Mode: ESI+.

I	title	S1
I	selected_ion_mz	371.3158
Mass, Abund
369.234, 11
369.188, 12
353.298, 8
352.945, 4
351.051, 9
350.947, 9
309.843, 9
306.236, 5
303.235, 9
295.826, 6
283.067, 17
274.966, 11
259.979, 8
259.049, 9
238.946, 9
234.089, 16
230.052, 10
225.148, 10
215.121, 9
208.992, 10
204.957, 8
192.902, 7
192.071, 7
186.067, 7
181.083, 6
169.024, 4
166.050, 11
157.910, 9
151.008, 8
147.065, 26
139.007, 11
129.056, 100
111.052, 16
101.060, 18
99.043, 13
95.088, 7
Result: Ion formula probably C22H43O4+. Much of the strong signal is not assigned to this ion. RT = 8.9 min

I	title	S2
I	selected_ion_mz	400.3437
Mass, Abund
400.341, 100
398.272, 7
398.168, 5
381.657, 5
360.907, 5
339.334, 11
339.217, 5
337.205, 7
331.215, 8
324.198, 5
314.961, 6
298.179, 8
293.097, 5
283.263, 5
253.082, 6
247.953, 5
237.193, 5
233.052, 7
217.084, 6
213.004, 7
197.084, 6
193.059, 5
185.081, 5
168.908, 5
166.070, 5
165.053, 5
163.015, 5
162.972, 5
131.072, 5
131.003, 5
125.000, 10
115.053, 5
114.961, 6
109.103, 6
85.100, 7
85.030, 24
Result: Composition C23H46NO4+; not identified further. This scan alone may not settle the call. RT = 8.9 min

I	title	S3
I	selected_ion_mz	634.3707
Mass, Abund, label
634.371, 32, C31H57NO10P+ precursor
631.301, 3, 
518.726, 3, 
478.746, 4, 
475.743, 4, 
475.380, 3, 
470.028, 3, 
434.726, 3, 
428.811, 3, 
421.730, 5, 
412.651, 3, 
390.880, 3, 
367.693, 5, 
364.015, 3, 
339.138, 3, 
331.217, 3, 
330.116, 3, 
321.231, 3, 
313.274, 3, 
301.146, 4, 
243.098, 3, 
216.073, 3, 
210.899, 3, 
208.084, 3, 
186.074, 3, 
184.074, 100, C5H15NO4P+
168.943, 3, 
152.888, 3, 
148.002, 3, 
140.007, 3, 
139.039, 3, 
130.979, 4, 
125.004, 3, 
121.065, 4, 
104.109, 3, 
86.097, 5, C5H12N+
Result: Ion formula probably C31H57NO10P+. RT = 8.9 min

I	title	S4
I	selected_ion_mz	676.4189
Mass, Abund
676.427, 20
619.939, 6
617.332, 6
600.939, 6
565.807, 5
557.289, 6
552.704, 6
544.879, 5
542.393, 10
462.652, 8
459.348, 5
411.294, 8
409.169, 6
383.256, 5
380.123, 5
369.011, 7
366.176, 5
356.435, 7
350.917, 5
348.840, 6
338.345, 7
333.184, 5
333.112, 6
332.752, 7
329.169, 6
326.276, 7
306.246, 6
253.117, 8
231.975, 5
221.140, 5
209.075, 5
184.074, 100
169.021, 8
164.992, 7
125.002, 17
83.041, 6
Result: Ion formula probably C34H63NO10P+. RT = 8.8 min

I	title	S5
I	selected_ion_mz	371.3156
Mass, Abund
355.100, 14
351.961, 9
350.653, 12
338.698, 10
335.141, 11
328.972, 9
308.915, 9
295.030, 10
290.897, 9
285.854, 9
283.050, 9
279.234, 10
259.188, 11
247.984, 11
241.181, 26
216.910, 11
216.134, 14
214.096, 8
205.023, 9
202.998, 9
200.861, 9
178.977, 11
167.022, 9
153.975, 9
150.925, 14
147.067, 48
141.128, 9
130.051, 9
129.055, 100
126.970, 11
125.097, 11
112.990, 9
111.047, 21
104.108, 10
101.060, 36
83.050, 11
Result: Composition C22H43O4+; not identified further. RT = 8.9 min

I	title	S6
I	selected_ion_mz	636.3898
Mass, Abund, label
636.383, 100, C31H59NO10P+ precursor
634.390, 19, 
634.137, 6, 
618.364, 5, 
615.801, 6, 
592.398, 6, C30H59NO8P+
589.017, 5, 
577.366, 5, 
557.447, 4, 
548.677, 6, 
532.037, 4, 
508.385, 5, 
505.502, 5, 
492.663, 5, 
440.241, 5, C19H39NO8P+
398.661, 6, 
389.192, 5, C15H34O9P+
376.863, 5, 
372.899, 4, 
357.918, 5, 
329.144, 5, 
327.097, 6, 
314.732, 4, 
301.974, 6, 
282.047, 5, 
245.116, 5, C8H22O6P+
210.190, 5, 
204.986, 4, 
184.075, 84, C12H10NO+
179.104, 5, 
179.065, 4, 
139.039, 5, C7H7O3+
129.056, 4, 
124.999, 10, C2H6O4P+
110.973, 5, 
95.046, 5, 
Result: Ion formula probably C31H59NO10P+. RT = 8.8 min

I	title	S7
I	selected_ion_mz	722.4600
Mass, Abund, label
722.460, 37, C36H69NO11P+ precursor
719.421, 5, 
701.704, 3, 
701.413, 4, 
650.667, 4, 
628.750, 4, 
626.186, 4, 
613.562, 3, 
589.565, 3, 
588.826, 3, 
582.182, 4, 
579.004, 4, 
543.713, 4, 
525.279, 4, 
521.661, 5, 
521.171, 3, 
478.319, 3, 
410.019, 4, 
403.185, 4, 
392.841, 3, 
392.778, 3, 
370.927, 4, 
359.254, 4, 
322.104, 3, 
268.907, 3, 
267.120, 3, 
257.080, 3, 
215.075, 6, C6H15O8+
185.076, 10, 
184.075, 100, C12H10NO+
169.020, 3, 
163.057, 7, 
141.163, 3, 
117.090, 3, 
114.956, 4, 
86.096, 7, C5H12N+
Result: Likely the lipid PC 28:2;O3 (C36H68NO11P, [M+H]+). RT = 8.9 min

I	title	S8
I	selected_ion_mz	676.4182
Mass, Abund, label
676.417, 45, C34H63NO10P+ precursor
661.130, 1, 
658.411, 3, 
634.218, 1, 
620.940, 1, 
597.286, 1, 
587.682, 1, 
569.212, 2, 
555.160, 1, 
545.442, 2, 
492.340, 2, 
484.958, 2, 
472.990, 2, 
447.957, 1, 
408.936, 2, 
393.301, 2, 
365.152, 1, 
365.018, 2, 
352.919, 2, 
340.089, 3, 
339.918, 1, 
322.201, 2, 
321.125, 2, 
311.150, 3, 
300.981, 2, 
274.978, 1, 
259.934, 2, 
198.899, 2, 
195.094, 2, 
190.012, 2, 
185.079, 6, 
184.074, 100, C5H15NO4P+
166.092, 2, 
125.000, 7, C2H6O4P+
109.100, 2, 
86.098, 1, 
Result: Likely the lipid PC 26:3;O2 (C34H62NO10P, [M+H]+). RT = 8.9 min

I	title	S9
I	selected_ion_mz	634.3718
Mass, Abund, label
634.366, 45, C31H57NO10P+ precursor
631.383, 9, 
617.378, 6, 
614.343, 7, 
603.237, 7, 
535.799, 7, 
532.607, 6, 
524.648, 6, 
518.156, 7, 
508.578, 6, 
495.361, 8, C29H52O4P+
493.353, 7, C29H49O6+
479.266, 8, 
475.342, 7, C29H47O5+
471.725, 7, 
436.671, 6, 
414.184, 8, 
368.888, 10, 
354.976, 9, 
354.937, 7, 
350.007, 6, 
344.206, 6, C17H30NO6+
335.853, 6, 
298.994, 6, C11H8O8P+
271.911, 6, 
235.056, 9, 
195.999, 8, 
193.996, 7, 
192.888, 7, 
185.078, 6, 
184.074, 100, C5H15NO4P+
179.045, 7, 
162.020, 9, 
147.100, 7, 
125.001, 8, 
83.086, 13, C6H11+
Result: Ion formula probably C31H57NO10P+. Class: Glycerophospholipids. RT = 8.9 min

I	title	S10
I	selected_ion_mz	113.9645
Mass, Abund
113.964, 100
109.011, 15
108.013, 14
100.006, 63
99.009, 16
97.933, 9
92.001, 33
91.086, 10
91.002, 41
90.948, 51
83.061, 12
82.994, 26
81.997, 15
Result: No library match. No confident formula. RT = 8.8 min

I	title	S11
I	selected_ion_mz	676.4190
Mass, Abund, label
676.416, 32, C34H63NO10P+ precursor
674.391, 3, 
594.153, 2, 
580.983, 2, 
578.286, 2, 
520.190, 2, 
504.778, 2, 
497.326, 2, 
495.686, 3, 
494.247, 2, 
477.099, 2, 
476.364, 3, 
399.235, 3, 
393.302, 3, 
385.223, 2, 
368.008, 2, 
309.161, 2, 
296.157, 2, 
288.002, 2, 
283.004, 2, 
272.842, 2, 
266.917, 2, 
255.088, 2, 
236.963, 2, 
212.147, 3, 
186.080, 3, 
185.076, 5, 
184.074, 100, C5H15NO4P+
182.963, 2, 
152.114, 2, 
133.091, 2, 
125.002, 9, 
123.042, 2, 
104.107, 2, 
86.096, 4, C5H12N+
80.951, 2, 
Result: Likely the lipid PC 26:3;O2 (C34H62NO10P, [M+H]+). RT = 9.0 min

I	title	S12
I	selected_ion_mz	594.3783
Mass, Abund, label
594.377, 44, C29H57NO9P+ precursor
578.934, 5, 
550.218, 5, 
523.018, 4, 
520.057, 4, 
512.041, 5, 
505.665, 4, 
479.341, 4, 
475.572, 6, 
467.689, 4, 
458.732, 3, 
456.318, 5, 
454.345, 3, 
431.269, 3, 
423.832, 4, 
422.995, 3, 
411.318, 4, 
403.126, 4, 
357.242, 4, 
354.875, 4, 
338.964, 4, 
307.902, 3, 
296.896, 4, 
294.147, 4, C12H25NO5P+
267.866, 5, 
245.015, 4, 
216.048, 4, 
211.138, 4, 
184.075, 100, C12H10NO+
177.081, 4, 
165.034, 4, 
143.087, 4, 
135.117, 5, C10H15+
125.000, 4, C2H6O4P+
89.063, 4, 
86.100, 4, 
Result: Ion formula probably C29H57NO9P+. Class: Glycerophospholipids. RT = 8.8 min

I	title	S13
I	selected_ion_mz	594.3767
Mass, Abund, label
594.379, 66, C29H57NO9P+ precursor
223.130, 1, 
185.077, 7, 
184.074, 100, C5H15NO4P+
126.005, 1, 
125.001, 9, 
86.099, 2, 
Result: Tentatively the lipid PC 21:1;O (C29H56NO9P, [M+H]+). RT = 8.8 min

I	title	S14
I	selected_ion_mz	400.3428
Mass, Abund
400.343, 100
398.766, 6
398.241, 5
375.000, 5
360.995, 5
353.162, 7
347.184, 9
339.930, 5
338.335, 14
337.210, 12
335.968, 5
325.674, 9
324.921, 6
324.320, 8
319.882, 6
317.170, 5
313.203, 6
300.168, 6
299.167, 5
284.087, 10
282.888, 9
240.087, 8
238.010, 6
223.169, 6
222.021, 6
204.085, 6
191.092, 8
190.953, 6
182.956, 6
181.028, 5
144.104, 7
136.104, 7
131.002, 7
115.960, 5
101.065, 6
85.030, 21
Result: Ion formula probably C23H46NO4+. RT = 8.8 min

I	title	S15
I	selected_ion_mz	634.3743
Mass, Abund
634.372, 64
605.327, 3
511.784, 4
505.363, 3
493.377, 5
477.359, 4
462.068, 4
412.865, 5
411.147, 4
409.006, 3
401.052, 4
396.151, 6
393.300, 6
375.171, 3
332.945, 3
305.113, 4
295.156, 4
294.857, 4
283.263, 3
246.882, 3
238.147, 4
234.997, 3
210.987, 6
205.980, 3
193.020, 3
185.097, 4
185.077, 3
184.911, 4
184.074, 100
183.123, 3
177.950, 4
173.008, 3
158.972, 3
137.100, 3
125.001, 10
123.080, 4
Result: Ion formula probably C31H57NO10P+. This scan alone may not settle the call. RT = 8.9 min

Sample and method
Source: Mus musculus
Instrument: maXis 4G
Preparation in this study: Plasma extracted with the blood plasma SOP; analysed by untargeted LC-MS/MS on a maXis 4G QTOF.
Group: germ-free mouse
Title: Nobel twin study blood plasma
